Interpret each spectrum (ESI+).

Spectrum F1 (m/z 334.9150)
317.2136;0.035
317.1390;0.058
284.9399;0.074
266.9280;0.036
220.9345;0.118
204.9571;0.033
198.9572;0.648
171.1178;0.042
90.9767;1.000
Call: Reads as inorganic or metal-containing ion. Estimated probability 0.80. Eluted at 0.6 min.

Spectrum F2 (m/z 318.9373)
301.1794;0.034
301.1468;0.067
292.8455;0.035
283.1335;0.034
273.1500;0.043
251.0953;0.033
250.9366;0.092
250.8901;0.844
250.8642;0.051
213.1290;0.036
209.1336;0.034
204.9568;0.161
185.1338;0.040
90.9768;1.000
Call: Reads as inorganic or metal-containing ion. Estimated probability 0.80. Eluted at 0.6 min.

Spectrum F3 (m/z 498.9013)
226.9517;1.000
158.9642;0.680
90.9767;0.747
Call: Likely salt cluster ion: C7H3O10F6Na6+. Estimated probability 0.96. Eluted at 0.6 min.

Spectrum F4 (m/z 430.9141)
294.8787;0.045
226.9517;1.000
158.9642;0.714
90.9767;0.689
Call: Likely salt cluster ion: C6H6O12Na7+. Estimated probability 0.84. Eluted at 0.6 min.

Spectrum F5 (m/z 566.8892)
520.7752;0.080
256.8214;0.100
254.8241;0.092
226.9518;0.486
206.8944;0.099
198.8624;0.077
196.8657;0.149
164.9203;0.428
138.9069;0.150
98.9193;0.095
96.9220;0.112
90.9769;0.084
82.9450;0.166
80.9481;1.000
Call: Reads as inorganic or metal-containing ion. Estimated probability 0.80. Eluted at 0.6 min.

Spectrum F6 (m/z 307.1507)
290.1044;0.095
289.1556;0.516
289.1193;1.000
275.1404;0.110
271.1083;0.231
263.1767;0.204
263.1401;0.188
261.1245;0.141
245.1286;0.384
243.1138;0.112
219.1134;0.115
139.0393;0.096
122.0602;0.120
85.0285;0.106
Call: Ion formula probably C15H24NaO5+. The call may need more than this one scan. Eluted at 0.6 min.

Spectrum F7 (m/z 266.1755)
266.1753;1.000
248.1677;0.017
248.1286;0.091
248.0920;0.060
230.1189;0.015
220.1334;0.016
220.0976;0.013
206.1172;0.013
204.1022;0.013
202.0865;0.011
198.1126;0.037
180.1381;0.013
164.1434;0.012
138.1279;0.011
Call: Composition C15H24NO3+; not identified further. A better scan would help confirm this. Eluted at 0.7 min.

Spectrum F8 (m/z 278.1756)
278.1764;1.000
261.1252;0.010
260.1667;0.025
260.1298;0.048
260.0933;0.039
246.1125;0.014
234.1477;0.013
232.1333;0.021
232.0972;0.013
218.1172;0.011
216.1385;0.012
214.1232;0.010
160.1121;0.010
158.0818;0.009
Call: Ion formula probably C16H24NO3+. Eluted at 0.7 min.

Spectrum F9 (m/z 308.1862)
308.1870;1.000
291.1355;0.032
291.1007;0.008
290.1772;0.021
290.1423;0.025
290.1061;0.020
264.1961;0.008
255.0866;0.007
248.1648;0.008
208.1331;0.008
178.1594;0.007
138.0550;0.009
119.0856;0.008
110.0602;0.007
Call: Composition C17H26NO4+; not identified further. A better scan would help confirm this. Eluted at 0.7 min.

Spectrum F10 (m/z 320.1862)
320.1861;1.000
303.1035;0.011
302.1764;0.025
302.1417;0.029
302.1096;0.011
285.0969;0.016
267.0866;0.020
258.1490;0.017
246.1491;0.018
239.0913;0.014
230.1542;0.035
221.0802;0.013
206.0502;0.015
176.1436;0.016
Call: Ion formula probably C18H26NO4+. A better scan would help confirm this. Estimated probability 0.83. Eluted at 0.7 min.
Annotated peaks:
- 320.1861 C18H26NO4+ precursor
- 302.1764 C18H24NO3+ (loss of H2O)
- 258.1490 C16H20NO2+ (loss of C2H6O2)
- 246.1491 C15H20NO2+ (loss of C3H6O2)
- 230.1542 C15H20NO+ (loss of C3H6O3)
- 221.0802 C12H13O4+ (loss of C6H13N)
- 176.1436 C12H18N+ (loss of C6H8O4)

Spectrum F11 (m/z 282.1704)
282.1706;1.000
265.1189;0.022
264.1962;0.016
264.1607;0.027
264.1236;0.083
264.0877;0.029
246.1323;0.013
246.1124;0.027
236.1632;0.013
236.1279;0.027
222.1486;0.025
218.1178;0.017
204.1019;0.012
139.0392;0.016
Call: Ion C15H24NO4+, likely [M+H]+ of C15H23NO4; structure open. Eluted at 0.7 min.

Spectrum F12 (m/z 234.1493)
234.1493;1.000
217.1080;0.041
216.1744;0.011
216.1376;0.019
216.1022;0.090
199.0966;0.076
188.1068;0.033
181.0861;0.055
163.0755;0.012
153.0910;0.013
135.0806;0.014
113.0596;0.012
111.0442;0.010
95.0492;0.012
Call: Composition C14H20NO2+; not identified further. A better scan would help confirm this. Eluted at 0.7 min.

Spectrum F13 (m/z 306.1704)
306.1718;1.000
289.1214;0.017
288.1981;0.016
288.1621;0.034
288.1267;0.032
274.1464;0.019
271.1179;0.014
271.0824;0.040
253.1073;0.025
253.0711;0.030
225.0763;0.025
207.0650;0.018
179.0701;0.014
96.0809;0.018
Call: Composition C17H24NO4+; not identified further. Eluted at 0.7 min.

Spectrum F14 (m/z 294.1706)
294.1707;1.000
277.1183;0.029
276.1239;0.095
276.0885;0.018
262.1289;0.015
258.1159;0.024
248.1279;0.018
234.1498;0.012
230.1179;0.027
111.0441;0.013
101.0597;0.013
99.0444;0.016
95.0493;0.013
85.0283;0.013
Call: Composition C16H24NO4+; not identified further. A better scan would help confirm this. Estimated probability 0.95. Eluted at 0.8 min.
Annotated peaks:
- 294.1707 C16H24NO4+ precursor
- 248.1279 C14H18NO3+ (loss of C2H6O)
- 234.1498 C14H20NO2+ (loss of C2H4O2)
- 230.1179 C14H16NO2+ (loss of C2H8O2)
- 111.0441 C6H7O2+ (loss of C10H17NO2)
- 101.0597 C5H9O2+ (loss of C11H15NO2)
- 99.0444 C5H7O2+ (loss of C11H17NO2)
- 95.0493 C6H7O+ (loss of C10H17NO3)
- 85.0283 C4H5O2+

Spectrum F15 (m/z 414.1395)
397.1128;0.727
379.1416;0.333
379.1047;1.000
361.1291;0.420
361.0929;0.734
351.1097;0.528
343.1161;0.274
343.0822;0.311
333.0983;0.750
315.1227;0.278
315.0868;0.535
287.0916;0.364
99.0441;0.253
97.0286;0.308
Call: Ion C18H24NO10+, likely [M+NH4]+ of C18H20O10; structure open. Estimated probability 0.87. Eluted at 0.8 min.
Annotated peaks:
- 397.1128 C18H21O10+ (loss of NH3)
- 361.0929 C18H17O8+ (loss of 2 H2O + NH3)
- 343.0822 C18H15O7+ (loss of H9NO3)
- 333.0983 C17H17O7+ (loss of CH7NO3)
- 315.0868 C17H15O6+ (loss of CH9NO4)
- 287.0916 C16H15O5+ (loss of C2H9NO5)
- 99.0441 C5H7O2+
- 97.0286 C5H5O2+

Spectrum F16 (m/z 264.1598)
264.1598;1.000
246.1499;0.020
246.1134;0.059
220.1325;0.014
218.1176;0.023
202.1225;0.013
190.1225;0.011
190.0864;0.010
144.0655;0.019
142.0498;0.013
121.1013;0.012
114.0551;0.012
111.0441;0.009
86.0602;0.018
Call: Composition C15H22NO3+; not identified further. Estimated probability 0.95. Eluted at 0.8 min.
Annotated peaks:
- 264.1598 C15H22NO3+ precursor
- 246.1499 C15H20NO2+ (loss of H2O)
- 220.1325 C13H18NO2+ (loss of C2H4O)
- 218.1176 C13H16NO2+ (loss of C2H6O)
- 202.1225 C13H16NO+ (loss of C2H6O2)
- 190.1225 C12H16NO+ (loss of C3H6O2)
- 190.0864 C11H12NO2+ (loss of C4H10O)
- 144.0655 C6H10NO3+ (loss of C9H12)
- 142.0498 C6H8NO3+ (loss of C9H14)
- 121.1013 C9H13+ (loss of C6H9NO3)
- 114.0551 C5H8NO2+ (loss of C10H14O)
- 111.0441 C6H7O2+ (loss of C9H15NO)
- 86.0602 C4H8NO+ (loss of C11H14O2)

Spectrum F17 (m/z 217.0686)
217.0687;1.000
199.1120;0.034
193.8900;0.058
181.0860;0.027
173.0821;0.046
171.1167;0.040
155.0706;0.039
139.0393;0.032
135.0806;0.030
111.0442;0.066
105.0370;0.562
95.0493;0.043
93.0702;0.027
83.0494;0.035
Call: Ion formula probably C7H14NaO6+. A better scan would help confirm this. Eluted at 0.8 min.

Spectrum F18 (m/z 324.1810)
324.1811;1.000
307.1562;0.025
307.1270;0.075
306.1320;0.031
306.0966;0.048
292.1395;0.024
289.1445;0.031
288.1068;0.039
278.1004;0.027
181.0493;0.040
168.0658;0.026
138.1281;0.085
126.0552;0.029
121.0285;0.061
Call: Ion formula probably C17H26NO5+. Estimated probability 0.52. Eluted at 0.8 min.
Annotated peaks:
- 324.1811 C17H26NO5+ precursor
- 289.1445 C17H21O4+ (loss of H2O + NH3)
- 181.0493 C9H9O4+ (loss of C8H17NO)
- 168.0658 C8H10NO3+ (loss of C9H16O2)
- 138.1281 C9H16N+ (loss of C8H10O5)
- 126.0552 C6H8NO2+ (loss of C11H18O3)
- 121.0285 C7H5O2+

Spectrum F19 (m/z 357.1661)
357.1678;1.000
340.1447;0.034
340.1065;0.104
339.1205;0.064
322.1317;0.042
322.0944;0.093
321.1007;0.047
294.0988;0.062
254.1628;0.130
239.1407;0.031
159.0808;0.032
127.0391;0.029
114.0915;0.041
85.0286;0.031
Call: Ion formula probably C16H25N2O7+. Another ion of the same compound would help confirm this. Estimated probability 0.71. Eluted at 0.8 min.
Annotated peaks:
- 357.1678 C16H25N2O7+ precursor
- 294.0988 C14H16NO6+ (loss of C2H9NO)
- 254.1628 C13H22N2O3+•
- 159.0808 C11H11O+ (loss of C5H14N2O6)
- 127.0391 C6H7O3+
- 114.0915 C6H12NO+
- 85.0286 C4H5O2+

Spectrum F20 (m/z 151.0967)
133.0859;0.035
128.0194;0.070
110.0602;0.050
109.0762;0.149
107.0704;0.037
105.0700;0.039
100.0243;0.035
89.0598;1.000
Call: [M+H]+ of C6H14O4, probably Triethylene glycol, OCCOCCOCCO. Estimated probability 0.80. Eluted at 0.9 min.
Annotated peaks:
- 89.0598 C4H9O2+ (loss of C2H6O2)
Candidates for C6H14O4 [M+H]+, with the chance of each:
- 0.80 Triethylene glycol, OCCOCCOCCO
- 0.20 something else

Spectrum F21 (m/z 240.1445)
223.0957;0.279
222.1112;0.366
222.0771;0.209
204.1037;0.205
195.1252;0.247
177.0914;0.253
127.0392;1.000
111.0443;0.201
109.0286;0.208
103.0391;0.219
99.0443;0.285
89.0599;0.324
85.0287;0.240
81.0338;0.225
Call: Ion formula probably C9H22NO6+. The call may need more than this one scan. Estimated probability 0.76. Eluted at 0.9 min.
Annotated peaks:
- 127.0392 C6H7O3+ (loss of C3H15NO3)
- 111.0443 C6H7O2+ (loss of C3H15NO4)
- 109.0286 C6H5O2+ (loss of C3H17NO4)
- 103.0391 C4H7O3+ (loss of C5H15NO3)
- 99.0443 C5H7O2+ (loss of C4H15NO4)
- 89.0599 C4H9O2+ (loss of C5H13NO4)
- 85.0287 C4H5O2+ (loss of C5H17NO4)
- 81.0338 C5H5O+ (loss of C4H17NO5)

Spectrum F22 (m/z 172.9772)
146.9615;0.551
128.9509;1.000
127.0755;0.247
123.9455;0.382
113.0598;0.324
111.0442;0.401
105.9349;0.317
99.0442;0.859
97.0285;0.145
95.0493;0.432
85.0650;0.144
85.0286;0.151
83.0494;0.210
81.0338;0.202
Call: Likely iron adduct ion: FeC4H7NO3+. Estimated probability 0.93. Eluted at 0.9 min.

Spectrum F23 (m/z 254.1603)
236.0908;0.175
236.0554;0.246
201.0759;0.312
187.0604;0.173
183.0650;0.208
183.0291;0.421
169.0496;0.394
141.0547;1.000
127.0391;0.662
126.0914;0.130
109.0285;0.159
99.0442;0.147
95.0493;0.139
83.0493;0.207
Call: Ion C10H24NO6+, likely [M+NH4]+ of C10H20O6; structure open. A better scan would help confirm this. Estimated probability 0.86. Eluted at 0.9 min.
Annotated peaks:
- 141.0547 C7H9O3+ (loss of C3H15NO3)
- 127.0391 C6H7O3+ (loss of C4H17NO3)
- 109.0285 C6H5O2+ (loss of C4H19NO4)
- 99.0442 C5H7O2+ (loss of C5H17NO4)
- 95.0493 C6H7O+ (loss of C4H17NO5)
- 83.0493 C5H7O+ (loss of C5H17NO5)

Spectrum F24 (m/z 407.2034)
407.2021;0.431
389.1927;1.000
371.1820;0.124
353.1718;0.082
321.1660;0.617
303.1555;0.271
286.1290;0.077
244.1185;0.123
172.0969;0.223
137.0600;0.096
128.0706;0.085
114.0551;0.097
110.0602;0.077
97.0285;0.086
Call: Mass differences fit H2O to 389.1927, 2 H2O to 371.1820. Ranked ion formulas (unconfirmed): C17H31N2O9+ 0.74. If right, neutral C17H30N2O9, [M+H]+. If C17H31N2O9+: assigned ions: 389.1927 C17H29N2O8+, 371.1820 C17H27N2O7+, 353.1718 C17H25N2O6+, 321.1660 C13H25N2O7+, 303.1555 C13H23N2O6+, 286.1290 C13H20NO6+, 244.1185 C11H18NO5+, 172.0969 C8H14NO3+, 137.0600 C8H9O2+, 128.0706 C6H10NO2+, 114.0551 C5H8NO2+, 110.0602 C6H8NO+, 97.0285 C5H5O2+. Eluted at 0.9 min.

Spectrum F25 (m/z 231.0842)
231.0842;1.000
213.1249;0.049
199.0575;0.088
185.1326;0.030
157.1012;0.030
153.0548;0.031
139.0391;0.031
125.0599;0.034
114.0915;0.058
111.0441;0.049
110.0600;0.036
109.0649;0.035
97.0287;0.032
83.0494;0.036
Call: Ion C8H16NaO6+, likely [M+Na]+ of C8H16O6; structure open. Estimated probability 0.88. Eluted at 0.9 min.
Annotated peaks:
- 231.0842 C8H16NaO6+ precursor
- 199.0575 C7H12NaO5+ (loss of CH4O)
- 153.0548 C8H9O3+ (loss of H7NaO3)
- 139.0391 C7H7O3+ (loss of CH9NaO3)
- 125.0599 C7H9O2+ (loss of CH7NaO4)
- 111.0441 C6H7O2+ (loss of C2H9NaO4)
- 109.0649 C7H9O+ (loss of CH7NaO5)
- 97.0287 C5H5O2+ (loss of C3H11NaO4)
- 83.0494 C5H7O+ (loss of C3H9NaO5)

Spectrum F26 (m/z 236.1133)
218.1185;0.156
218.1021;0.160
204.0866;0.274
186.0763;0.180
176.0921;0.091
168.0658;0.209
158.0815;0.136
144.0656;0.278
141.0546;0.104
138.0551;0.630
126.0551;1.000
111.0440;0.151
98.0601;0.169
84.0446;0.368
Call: Likely Methyl 2-acetamido-2-deoxy-glucopyranoside, COC1OC(CO)C(O)C(O)C1NC(C)=O or a close isomer (C9H17NO6, [M+H]+). Class: Organooxygen compounds. Estimated probability 0.75. Eluted at 0.9 min.
Annotated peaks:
- 218.1021 C9H16NO5+ (loss of H2O)
- 204.0866 C8H14NO5+ (loss of CH4O)
- 186.0763 C8H12NO4+ (loss of CH6O2)
- 176.0921 C7H14NO4+ (loss of C2H4O2)
- 168.0658 C8H10NO3+ (loss of CH8O3)
- 158.0815 C7H12NO3+ (loss of C2H6O3)
- 144.0656 C6H10NO3+ (loss of C3H8O3)
- 141.0546 C7H9O3+ (loss of C2H9NO3)
- 138.0551 C7H8NO2+ (loss of C2H10O4)
- 126.0551 C6H8NO2+ (loss of C3H10O4)
- 111.0440 C6H7O2+ (loss of C3H11NO4)
- 98.0601 C5H8NO+ (loss of C4H10O5)
- 84.0446 C4H6NO+ (loss of C5H12O5)

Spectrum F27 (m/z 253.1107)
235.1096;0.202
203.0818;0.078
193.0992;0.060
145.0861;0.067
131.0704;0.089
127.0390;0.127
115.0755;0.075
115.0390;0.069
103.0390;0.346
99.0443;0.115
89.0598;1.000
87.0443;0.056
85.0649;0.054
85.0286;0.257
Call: Small ions: 145.0861 C7H13O3+, 131.0704 C6H11O3+, 115.0755 C6H11O2+, 103.0390 C4H7O3+, 89.0598 C4H9O2+, 87.0443 C4H7O2+, 85.0649 C5H9O+. Ranked ion formulas (unconfirmed): C10H21O5S+ 0.34. Eluted at 0.9 min.

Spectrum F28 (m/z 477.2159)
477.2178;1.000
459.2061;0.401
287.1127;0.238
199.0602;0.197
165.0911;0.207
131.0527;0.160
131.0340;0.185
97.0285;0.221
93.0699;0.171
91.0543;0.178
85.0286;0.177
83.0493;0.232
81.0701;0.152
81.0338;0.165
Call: Mass differences fit H2O to 459.2061. Small ions: 131.0340 C5H7O4+, 97.0285 C5H5O2+, 93.0699 C7H9+, 91.0543 C7H7+, 85.0286 C4H5O2+, 83.0493 C5H7O+, 81.0701 C6H9+, 81.0338 C5H5O+. Ranked ion formulas (unconfirmed): C22H37O9S+ 0.34. Eluted at 1.0 min.

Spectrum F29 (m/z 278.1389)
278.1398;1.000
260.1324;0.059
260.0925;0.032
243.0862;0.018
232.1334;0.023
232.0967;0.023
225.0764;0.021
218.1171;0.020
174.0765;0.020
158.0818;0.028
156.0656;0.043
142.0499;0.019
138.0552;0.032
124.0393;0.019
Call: Ion formula probably C15H20NO4+. Estimated probability 0.82. Eluted at 1.0 min.
Annotated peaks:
- 278.1398 C15H20NO4+ precursor
- 232.1334 C14H18NO2+ (loss of CH2O2)
- 232.0967 C13H14NO3+ (loss of C2H6O)
- 218.1171 C13H16NO2+ (loss of C2H4O2)
- 174.0765 C7H12NO4+ (loss of C8H8)
- 158.0818 C7H12NO3+ (loss of C8H8O)
- 156.0656 C7H10NO3+ (loss of C8H10O)
- 142.0499 C6H8NO3+ (loss of C9H12O)
- 138.0552 C7H8NO2+ (loss of C8H12O2)
- 124.0393 C6H6NO2+ (loss of C9H14O2)

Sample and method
Source given for the study: environmental samples
Instrument: Q Exactive
Study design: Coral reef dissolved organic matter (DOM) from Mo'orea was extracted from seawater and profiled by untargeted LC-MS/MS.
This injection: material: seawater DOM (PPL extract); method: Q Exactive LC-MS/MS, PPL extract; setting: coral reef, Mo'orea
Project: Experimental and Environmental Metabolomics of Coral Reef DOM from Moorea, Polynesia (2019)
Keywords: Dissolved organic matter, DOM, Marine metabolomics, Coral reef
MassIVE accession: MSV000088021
